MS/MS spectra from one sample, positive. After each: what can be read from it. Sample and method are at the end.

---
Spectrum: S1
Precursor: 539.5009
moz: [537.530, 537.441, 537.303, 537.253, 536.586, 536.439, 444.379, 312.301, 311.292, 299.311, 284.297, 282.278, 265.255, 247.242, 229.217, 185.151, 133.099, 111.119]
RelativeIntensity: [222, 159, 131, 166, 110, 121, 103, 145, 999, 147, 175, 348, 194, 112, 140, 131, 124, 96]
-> The ion is C34H67O4+. A better scan would help confirm this. tR 601 s.

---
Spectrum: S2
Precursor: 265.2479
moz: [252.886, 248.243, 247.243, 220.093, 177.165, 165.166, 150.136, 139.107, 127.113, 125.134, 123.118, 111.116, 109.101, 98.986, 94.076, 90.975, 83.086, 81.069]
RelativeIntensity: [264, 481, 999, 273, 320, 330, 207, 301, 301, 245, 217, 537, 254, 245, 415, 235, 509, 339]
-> No confident formula. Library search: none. tR 507 s.

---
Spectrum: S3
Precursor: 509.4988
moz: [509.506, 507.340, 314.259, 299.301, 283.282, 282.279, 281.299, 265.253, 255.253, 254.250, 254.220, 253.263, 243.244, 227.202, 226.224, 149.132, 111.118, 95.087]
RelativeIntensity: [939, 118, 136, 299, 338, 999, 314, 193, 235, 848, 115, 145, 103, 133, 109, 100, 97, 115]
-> Fragments with one fitting formula: 149.132 C11H17+. No confident formula. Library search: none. tR 585 s.

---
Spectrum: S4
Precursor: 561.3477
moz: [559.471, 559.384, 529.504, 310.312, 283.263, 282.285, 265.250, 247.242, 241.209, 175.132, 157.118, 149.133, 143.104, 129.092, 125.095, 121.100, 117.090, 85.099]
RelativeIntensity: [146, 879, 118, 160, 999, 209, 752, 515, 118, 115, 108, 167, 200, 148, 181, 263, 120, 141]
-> Fragments with one fitting formula: 149.133 C11H17+, 121.100 C9H13+. No confident formula. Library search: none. tR 529 s.

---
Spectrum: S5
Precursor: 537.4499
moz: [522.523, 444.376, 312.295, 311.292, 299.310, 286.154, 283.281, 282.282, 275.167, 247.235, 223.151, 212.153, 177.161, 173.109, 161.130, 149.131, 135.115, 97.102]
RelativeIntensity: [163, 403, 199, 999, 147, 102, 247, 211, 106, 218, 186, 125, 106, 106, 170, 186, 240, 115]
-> Fragments with one fitting formula: 97.102 C7H13+. No confident formula. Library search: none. tR 610 s.

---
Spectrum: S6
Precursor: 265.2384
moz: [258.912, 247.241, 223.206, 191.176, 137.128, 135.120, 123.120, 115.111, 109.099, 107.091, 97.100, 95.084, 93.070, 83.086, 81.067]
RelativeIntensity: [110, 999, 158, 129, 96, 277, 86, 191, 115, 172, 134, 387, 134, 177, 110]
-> No confident formula. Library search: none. tR 509 s.

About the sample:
Organism or sample type: Homo sapiens
Acquired on: maXis impact HD
Preparation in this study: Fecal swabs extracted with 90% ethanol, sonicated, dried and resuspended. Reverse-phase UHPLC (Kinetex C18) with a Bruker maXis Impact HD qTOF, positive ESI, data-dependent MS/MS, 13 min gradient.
Extract: 90% ethanol-water
Material: stool (fecal swab)
Method: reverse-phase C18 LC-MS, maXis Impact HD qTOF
Title: American Gut Phase 1 - Metabolomics
Keywords: human, stool, fecal, metabolome
